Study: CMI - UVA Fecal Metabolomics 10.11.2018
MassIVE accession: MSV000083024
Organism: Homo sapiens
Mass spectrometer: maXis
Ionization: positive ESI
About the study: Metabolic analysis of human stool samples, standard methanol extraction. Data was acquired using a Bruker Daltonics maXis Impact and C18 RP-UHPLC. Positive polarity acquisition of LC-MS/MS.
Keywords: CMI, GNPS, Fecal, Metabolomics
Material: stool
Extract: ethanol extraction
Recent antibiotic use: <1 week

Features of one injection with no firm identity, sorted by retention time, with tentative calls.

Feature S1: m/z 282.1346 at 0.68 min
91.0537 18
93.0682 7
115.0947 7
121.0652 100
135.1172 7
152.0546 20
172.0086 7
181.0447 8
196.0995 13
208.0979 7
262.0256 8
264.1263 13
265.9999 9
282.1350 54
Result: Best ion formula, uncertain: C14H20NO5+.
Peak formulas, by exact mass: 282.1350 = C14H20NO5+ precursor; 208.0979 = C11H14NO3+ (loss of C3H6O2); 135.1172 = C10H15+ (loss of C4H5NO5); 121.0652 = C8H9O+ (loss of C6H11NO4); 91.0537 = C7H7+ (loss of C7H13NO5)

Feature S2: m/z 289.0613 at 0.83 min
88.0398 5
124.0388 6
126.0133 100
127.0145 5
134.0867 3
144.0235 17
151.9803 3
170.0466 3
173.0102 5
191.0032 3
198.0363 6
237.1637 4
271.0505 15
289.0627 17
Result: Neutral losses: H2O to 271.0505. By mass alone: 88.0398 C3H6NO2+. Ranked ion formulas (unconfirmed): C9H13N4O5S+ (65% of fragment height). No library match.

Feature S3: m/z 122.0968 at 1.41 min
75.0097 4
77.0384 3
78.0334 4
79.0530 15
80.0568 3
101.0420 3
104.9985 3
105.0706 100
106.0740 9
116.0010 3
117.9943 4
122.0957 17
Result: Composition C8H12N+; not identified further. A better scan would help confirm this.
Peak formulas, by exact mass: 122.0957 = C8H12N+ precursor; 105.0706 = C8H9+ (loss of NH3); 78.0334 = C5H4N+ (loss of C3H8)
